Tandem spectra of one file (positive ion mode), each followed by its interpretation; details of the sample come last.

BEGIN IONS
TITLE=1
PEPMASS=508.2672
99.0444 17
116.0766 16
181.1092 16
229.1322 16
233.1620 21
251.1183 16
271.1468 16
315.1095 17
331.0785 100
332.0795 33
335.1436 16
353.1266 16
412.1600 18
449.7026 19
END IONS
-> By mass alone: 99.0444 C5H7O2+. RT = 4.1 min

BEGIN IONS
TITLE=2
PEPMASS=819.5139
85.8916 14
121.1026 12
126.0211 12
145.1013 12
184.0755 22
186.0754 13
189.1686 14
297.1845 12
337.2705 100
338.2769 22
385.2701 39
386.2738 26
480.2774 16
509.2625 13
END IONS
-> Best ion formula, uncertain: C44H77NaO10P+. Likely class: Glycerophospholipids. RT = 9.5 min.
Peak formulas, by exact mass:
- 509.2625 = C25H43NaO7P+
- 337.2705 = C19H38NaO3+
- 297.1845 = C20H25O2+
- 145.1013 = C11H13+

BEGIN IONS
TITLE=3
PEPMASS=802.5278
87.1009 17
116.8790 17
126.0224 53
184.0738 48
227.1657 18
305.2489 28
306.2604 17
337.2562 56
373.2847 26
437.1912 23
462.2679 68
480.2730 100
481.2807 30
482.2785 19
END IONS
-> No annotation. RT = 9.2 min

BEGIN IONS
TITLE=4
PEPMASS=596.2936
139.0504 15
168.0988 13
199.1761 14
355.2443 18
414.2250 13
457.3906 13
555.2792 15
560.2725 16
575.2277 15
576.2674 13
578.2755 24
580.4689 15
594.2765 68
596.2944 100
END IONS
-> Neutral losses: 2 H2O to 560.2725. RT = 5.0 min

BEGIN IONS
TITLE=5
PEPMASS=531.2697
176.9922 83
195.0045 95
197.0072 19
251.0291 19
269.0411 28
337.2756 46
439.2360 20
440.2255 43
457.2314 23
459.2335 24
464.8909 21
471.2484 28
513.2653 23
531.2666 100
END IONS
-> Best ion formula, uncertain: C24H45NaO9P+. RT = 6.7 min.
Peak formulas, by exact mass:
- 531.2666 = precursor
- 471.2484 = C22H41NaO7P+ loss of C2H4O2
- 457.2314 = C21H39NaO7P+ loss of C3H6O2
- 337.2756 = C21H37O3+ loss of C3H8NaO6P
- 251.0291 = C6H13NaO7P+
- 176.9922 = C3H7NaO5P+

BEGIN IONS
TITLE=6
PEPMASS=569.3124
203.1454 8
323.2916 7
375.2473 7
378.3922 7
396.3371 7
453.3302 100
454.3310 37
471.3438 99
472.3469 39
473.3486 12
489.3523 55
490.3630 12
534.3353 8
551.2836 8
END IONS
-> Likely formula C28H50O8S ([M+Na]+, ion C28H50NaO8S+). Likely class: Steroids and steroid derivatives. RT = 5.5 min.
Peak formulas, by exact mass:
- 489.3523 = C28H50NaO5+ loss of SO3
- 471.3438 = C28H48NaO4+ loss of H2O4S
- 323.2916 = C19H40NaO2+
- 203.1454 = C11H23OS+

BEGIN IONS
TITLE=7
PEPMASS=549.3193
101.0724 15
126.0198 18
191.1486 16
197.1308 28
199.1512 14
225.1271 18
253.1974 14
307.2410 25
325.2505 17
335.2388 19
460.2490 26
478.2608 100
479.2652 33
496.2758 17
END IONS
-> Unassigned. RT = 4.5 min

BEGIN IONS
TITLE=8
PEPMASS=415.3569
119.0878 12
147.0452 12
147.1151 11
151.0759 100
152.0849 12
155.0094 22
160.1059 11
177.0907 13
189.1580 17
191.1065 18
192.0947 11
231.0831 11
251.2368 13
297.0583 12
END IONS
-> Best ion formula, uncertain: C28H47O2+. RT = 7.6 min

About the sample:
Organism or sample type: Mus musculus
Acquired on: maXis
Study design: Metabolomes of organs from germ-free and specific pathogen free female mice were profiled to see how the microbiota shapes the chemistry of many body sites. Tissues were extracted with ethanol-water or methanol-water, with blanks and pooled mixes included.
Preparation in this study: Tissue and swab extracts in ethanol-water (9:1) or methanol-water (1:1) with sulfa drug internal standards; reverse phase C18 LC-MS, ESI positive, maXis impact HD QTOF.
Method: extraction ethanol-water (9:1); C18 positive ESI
Health: healthy
Extract: ethanol-water (9:1)
Sex: female
Genotype: germ free
Data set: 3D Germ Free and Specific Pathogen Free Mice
